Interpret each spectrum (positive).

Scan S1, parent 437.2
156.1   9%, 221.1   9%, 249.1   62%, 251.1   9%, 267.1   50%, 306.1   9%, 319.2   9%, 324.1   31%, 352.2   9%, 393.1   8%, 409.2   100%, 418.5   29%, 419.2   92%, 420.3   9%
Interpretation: Best ion formula, uncertain: C21H34NaO8+. This spectrum alone may not be enough to confirm it. Retention 36.4 min. Energy setting: 35.

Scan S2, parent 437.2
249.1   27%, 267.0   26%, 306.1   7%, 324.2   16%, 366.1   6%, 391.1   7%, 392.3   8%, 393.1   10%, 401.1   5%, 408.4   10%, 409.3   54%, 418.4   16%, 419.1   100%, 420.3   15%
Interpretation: Best ion formula, uncertain: C21H34NaO8+. This spectrum alone may not be enough to confirm it. Retention 36.8 min. Energy setting: 35.

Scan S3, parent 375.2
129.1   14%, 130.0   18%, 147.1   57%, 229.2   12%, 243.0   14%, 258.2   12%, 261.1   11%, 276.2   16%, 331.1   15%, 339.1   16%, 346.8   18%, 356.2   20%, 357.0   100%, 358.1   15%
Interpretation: Best ion formula, uncertain: C16H31N4O6+. This spectrum alone may not be enough to confirm it. Retention 39.7 min. Energy setting: 35.

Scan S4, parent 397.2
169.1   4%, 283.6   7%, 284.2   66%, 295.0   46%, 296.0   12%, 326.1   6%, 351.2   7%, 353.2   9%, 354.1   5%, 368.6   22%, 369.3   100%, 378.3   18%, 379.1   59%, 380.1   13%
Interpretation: Best ion formula, uncertain: C18H29N4O6+. This spectrum alone may not be enough to confirm it. Retention 40.9 min. Energy setting: 35.

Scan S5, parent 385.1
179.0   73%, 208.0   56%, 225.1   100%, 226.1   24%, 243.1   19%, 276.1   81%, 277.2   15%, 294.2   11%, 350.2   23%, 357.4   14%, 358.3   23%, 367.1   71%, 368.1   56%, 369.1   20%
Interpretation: Best ion formula, uncertain: C14H21N6O5S+. This spectrum alone may not be enough to confirm it. Retention 41.2 min. Energy setting: 35.
Chance of each structure for C14H20N6O5S [M+H]+: 0.49 S-adenosylhomocysteine, Nc1ncnc2c1ncn2C1OC(CSCCC(N)C(=O)O)C(O)C1O; 0.51 other

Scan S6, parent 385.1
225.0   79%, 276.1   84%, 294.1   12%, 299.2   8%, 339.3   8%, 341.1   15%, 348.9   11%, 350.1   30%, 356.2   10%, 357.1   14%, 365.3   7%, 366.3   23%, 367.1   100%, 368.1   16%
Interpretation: Best ion formula, uncertain: C14H21N6O5S+. This spectrum alone may not be enough to confirm it. Retention 43.5 min. Energy setting: 35.

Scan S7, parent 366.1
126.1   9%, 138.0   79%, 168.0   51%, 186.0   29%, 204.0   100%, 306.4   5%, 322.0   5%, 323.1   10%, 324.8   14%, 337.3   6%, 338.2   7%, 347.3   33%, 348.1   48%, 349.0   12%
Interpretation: Best ion formula, uncertain: C14H24NO10+. This spectrum alone may not be enough to confirm it. Retention 50.1 min. Energy setting: 35.

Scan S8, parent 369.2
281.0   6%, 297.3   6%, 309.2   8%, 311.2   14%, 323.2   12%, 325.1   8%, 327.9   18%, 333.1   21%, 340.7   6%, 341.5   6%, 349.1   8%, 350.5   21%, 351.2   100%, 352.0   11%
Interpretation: Best ion formula, uncertain: C24H33O3+. This spectrum alone may not be enough to confirm it. Retention 53.2 min. Energy setting: 35.

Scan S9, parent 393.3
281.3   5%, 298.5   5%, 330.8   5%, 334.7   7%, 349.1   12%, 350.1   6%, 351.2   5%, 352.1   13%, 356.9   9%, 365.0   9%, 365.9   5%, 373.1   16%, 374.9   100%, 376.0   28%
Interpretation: Best ion formula, uncertain: C24H41O4+. This spectrum alone may not be enough to confirm it. Retention 54.7 min. Energy setting: 35.

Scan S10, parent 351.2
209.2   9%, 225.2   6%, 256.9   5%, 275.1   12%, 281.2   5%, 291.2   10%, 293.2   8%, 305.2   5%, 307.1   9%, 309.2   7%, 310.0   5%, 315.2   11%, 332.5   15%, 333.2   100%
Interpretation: Best ion formula, uncertain: C24H31O2+. This spectrum alone may not be enough to confirm it. Retention 56.4 min. Energy setting: 35.

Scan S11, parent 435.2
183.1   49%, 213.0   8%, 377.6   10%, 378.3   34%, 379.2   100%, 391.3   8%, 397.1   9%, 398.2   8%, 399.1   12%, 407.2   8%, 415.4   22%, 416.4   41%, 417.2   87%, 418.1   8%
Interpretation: Best ion formula, uncertain: C22H36NaO7+. This spectrum alone may not be enough to confirm it. Retention 56.8 min. Energy setting: 35.

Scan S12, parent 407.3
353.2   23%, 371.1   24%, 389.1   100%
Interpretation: Best ion formula, uncertain: C24H39O5+. This spectrum alone may not be enough to confirm it. Retention 57.0 min. Energy setting: 35.

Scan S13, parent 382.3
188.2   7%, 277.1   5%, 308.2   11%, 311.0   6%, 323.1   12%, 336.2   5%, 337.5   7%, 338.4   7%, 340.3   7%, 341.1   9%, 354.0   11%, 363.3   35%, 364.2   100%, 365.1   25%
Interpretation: Best ion formula, uncertain: C21H36NO5+. This spectrum alone may not be enough to confirm it. Retention 57.2 min. Energy setting: 35.

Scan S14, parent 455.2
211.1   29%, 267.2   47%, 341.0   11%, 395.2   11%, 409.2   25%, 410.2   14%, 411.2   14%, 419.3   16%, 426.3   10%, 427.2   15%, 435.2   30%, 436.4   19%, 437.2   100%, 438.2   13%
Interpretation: Best ion formula, uncertain: C21H36NaO9+. This spectrum alone may not be enough to confirm it. Retention 57.5 min. Energy setting: 35.

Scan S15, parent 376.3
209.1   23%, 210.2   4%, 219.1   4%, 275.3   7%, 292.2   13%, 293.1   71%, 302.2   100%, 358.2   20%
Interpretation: Best ion formula, uncertain: C21H34N3O3+. This spectrum alone may not be enough to confirm it. Retention 58.7 min. Energy setting: 35.

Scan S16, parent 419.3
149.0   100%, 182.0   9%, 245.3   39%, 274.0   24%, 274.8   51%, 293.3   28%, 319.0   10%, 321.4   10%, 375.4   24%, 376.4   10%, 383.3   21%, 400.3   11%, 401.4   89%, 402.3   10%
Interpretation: Best ion formula, uncertain: C26H43O4+. This spectrum alone may not be enough to confirm it. Retention 59.9 min. Energy setting: 35.

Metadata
Sample origin: Homo sapiens
Mass spectrometer: Thermo LTQ XL
Treatment: exercise on treadmill
Method: gel loaded with 175ug_Peptide
Material: sweat
Fraction: gel slice 1
This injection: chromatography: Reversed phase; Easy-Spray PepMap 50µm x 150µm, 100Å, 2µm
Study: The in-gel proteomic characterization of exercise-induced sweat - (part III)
